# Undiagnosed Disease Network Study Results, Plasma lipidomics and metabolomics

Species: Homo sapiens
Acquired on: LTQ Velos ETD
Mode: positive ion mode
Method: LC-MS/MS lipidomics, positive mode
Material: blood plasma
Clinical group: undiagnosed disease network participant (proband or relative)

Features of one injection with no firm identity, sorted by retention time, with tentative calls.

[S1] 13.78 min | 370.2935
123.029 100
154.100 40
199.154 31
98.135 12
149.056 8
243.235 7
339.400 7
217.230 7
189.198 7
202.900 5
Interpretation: Ion formula probably C21H40NO4+. A better scan would help confirm this.

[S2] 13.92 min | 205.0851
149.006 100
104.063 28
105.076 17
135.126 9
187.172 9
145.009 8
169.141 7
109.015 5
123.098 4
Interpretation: Ion formula probably C12H13O3+. A better scan would help confirm this. Some main peaks are unassigned, so the spectrum may be mixed.

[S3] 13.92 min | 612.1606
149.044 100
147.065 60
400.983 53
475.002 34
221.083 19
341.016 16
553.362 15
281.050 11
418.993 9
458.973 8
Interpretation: Reads as siloxane background ion.

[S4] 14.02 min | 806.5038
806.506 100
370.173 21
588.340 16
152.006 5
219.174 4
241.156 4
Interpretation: Tentatively CC(C)Cc1cc(Cn2c(=O)n(Cc3cc(CC(C)C)c(O)c(C(C)(C)C)c3)c(=O)n(Cc3cc(CC(C)C)c(O)c(C(C)(C)C)c3)c2=O)cc(C(C)(C)C)c1O or a related isomer (C48H69N3O6, [M+Na]+). Likely class: Benzene and substituted derivatives.
Structure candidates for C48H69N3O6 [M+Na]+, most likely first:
  Irganox 3114, CC(C)(C)c1cc(Cn2c(=O)n(Cc3cc(C(C)(C)C)c(O)c(C(C)(C)C)c3)c(=O)n(Cc3cc(C(C)(C)C)c(O)c(C(C)(C)C)c3)c2=O)cc(C(C)(C)C)c1O, p=30%
  CC(C)Cc1cc(Cn2c(=O)n(Cc3cc(CC(C)C)c(O)c(C(C)(C)C)c3)c(=O)n(Cc3cc(CC(C)C)c(O)c(C(C)(C)C)c3)c2=O)cc(C(C)(C)C)c1O, p=3%
  something else, p=67%
Peak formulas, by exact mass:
  152.006: C3H3N3NaO3+
  219.174: C15H23O+
  241.156: C15H22NaO+
  370.173: C18H25N3NaO4+
  806.506: precursor

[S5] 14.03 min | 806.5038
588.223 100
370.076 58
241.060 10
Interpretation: Ion formula probably C48H69N3NaO6+. A better scan would help confirm this.

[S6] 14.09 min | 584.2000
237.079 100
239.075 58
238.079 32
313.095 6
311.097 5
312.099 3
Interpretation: Formula candidates: C27H35N3NaO8S+ (100% of fragment height). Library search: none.

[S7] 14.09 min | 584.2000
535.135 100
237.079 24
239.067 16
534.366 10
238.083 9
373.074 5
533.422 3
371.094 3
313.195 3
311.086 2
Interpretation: Formula candidates: C27H35N3NaO8S+ (87% of fragment height). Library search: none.

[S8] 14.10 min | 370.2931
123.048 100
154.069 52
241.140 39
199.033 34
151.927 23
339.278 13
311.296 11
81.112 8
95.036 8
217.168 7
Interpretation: Ion formula probably C21H40NO4+. Some main peaks are unassigned, so the spectrum may be mixed.
